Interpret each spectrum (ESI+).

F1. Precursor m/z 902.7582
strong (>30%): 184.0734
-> C52H105NO8P+; most likely C52H104NO8P as [M+H]+. No structure assigned. Likely class: Glycerophospholipids. Confidence 0.86.
Annotated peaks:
  184.0734 C5H15NO4P+

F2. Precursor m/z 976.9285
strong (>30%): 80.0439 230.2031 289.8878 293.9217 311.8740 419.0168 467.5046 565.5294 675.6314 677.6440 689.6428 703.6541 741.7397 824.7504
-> The ion is C62H122NO6+.

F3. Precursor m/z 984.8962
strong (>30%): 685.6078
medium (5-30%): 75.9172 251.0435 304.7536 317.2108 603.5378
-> Best ion formula, uncertain: C63H118NO6+.

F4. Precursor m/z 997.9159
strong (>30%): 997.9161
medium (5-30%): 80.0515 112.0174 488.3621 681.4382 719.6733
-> The ion is C63H122NaO6+. This ion alone may not settle the call.

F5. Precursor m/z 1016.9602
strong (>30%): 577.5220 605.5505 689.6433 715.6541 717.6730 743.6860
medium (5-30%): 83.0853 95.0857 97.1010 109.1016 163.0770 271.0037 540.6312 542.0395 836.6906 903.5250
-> The ion is C65H126NO6+. Likely class: Glycerolipids. Confidence 0.99.
Annotated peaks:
  83.0853 C6H11+
  95.0857 C7H11+
  97.1010 C7H13+
  109.1016 C8H13+
  577.5220 C37H69O4+
  605.5505 C39H73O4+
  689.6433 C45H85O4+

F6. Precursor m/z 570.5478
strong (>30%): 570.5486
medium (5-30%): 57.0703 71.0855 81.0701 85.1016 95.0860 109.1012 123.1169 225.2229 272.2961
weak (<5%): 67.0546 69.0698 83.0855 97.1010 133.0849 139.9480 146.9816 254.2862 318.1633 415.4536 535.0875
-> Ranked ion formulas (unconfirmed): C35H72NO4+ (score 0.52, explains 67%). Under C35H72NO4+: fragment formulas: 272.2961 C17H38NO+, 123.1169 C9H15+, 109.1012 C8H13+, 97.1010 C7H13+, 95.0860 C7H11+, 85.1016 C6H13+, 83.0855 C6H11+, 81.0701 C6H9+, 71.0855 C5H11+, 69.0698 C5H9+, 67.0546 C5H7+, 57.0703 C4H9+. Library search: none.

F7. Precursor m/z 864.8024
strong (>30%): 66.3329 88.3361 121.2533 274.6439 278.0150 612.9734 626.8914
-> The ion is C54H106NO6+. This scan alone may not settle the call. Much of the strong signal is not assigned to this ion.

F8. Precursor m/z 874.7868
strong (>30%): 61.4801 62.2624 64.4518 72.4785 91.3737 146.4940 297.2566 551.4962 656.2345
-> Best ion formula, uncertain: C55H104NO6+. Much of the strong signal is not assigned to this ion.

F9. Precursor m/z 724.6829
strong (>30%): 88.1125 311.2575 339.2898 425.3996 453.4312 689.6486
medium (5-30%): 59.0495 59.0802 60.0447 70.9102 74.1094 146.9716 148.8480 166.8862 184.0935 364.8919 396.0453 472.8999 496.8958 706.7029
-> The ion is C45H90NO5+. Likely class: Glycerolipids. This scan alone may not settle the call. Confidence 0.98.
Annotated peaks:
  59.0495 C3H7O+
  311.2575 C19H35O3+
  339.2898 C21H39O3+
  425.3996 C27H53O3+
  453.4312 C29H57O3+

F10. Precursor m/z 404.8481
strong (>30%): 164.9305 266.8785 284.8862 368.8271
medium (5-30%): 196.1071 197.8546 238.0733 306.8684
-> Likely inorganic or metal-containing ion. Confidence 0.80.

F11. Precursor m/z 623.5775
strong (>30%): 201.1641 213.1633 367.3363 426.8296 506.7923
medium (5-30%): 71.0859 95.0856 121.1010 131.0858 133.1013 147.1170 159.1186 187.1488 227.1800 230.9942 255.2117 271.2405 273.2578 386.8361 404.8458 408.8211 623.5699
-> Fragments with one fitting formula: 147.1170 C11H15+, 133.1013 C10H13+, 131.0858 C10H11+, 121.1010 C9H13+, 95.0856 C7H11+, 71.0859 C5H11+. Formula: undetermined. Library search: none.

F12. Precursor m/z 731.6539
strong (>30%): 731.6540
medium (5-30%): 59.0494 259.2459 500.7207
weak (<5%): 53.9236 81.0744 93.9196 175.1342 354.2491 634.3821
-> The ion is C45H88NaO5+. This ion alone may not settle the call.

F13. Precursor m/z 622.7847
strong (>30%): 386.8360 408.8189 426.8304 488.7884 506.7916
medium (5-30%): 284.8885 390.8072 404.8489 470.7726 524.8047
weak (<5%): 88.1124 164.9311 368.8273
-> Likely inorganic or metal-containing ion. Confidence 0.80.

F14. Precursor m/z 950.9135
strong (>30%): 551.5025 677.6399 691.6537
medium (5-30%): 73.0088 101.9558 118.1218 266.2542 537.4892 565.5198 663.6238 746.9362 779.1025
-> The ion is C60H120NO6+.

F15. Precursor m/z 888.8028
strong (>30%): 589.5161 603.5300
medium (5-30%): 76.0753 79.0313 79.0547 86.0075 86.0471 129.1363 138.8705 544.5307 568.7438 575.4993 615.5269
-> The ion is C56H106NO6+.

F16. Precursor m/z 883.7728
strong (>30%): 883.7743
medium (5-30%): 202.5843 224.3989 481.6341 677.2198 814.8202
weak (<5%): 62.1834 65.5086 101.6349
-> The ion is C55H104NaO6+. This scan alone may not settle the call.

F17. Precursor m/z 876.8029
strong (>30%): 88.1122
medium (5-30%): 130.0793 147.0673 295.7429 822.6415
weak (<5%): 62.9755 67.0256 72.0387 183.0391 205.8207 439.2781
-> Best ion formula, uncertain: C55H106NO6+. Confidence 0.84.

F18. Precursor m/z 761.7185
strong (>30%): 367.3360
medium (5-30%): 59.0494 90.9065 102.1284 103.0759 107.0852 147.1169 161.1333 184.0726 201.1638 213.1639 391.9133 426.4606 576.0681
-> Fragments with one fitting formula: 161.1333 C12H17+, 147.1169 C11H15+, 107.0852 C8H11+, 103.0759 C5H11O2+, 102.1284 C6H16N+, 59.0494 C3H7O+. Formula: undetermined. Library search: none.

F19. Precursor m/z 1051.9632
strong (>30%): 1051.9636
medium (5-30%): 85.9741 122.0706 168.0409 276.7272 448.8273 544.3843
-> The ion is C67H128NaO6+. This ion alone may not settle the call.

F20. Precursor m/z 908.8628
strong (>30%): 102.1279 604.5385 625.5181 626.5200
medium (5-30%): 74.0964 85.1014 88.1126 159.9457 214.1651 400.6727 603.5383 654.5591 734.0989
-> Best ion formula, uncertain: C57H114NO6+.

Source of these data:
Source: Homo sapiens
Mass spectrometer: Thermo Q Exactive Orbitrap
Run details: genotype: THEM6 knockout 1 (CRISPR); material: prostate cancer cells; extract: butanol-methanol 1:1; strain: 22Rv1; condition: 22rv1_T6_KO1; chromatography: Reversed phase; Acquity CSH C18 (100 x 2.1mm, 1.7um)
Title: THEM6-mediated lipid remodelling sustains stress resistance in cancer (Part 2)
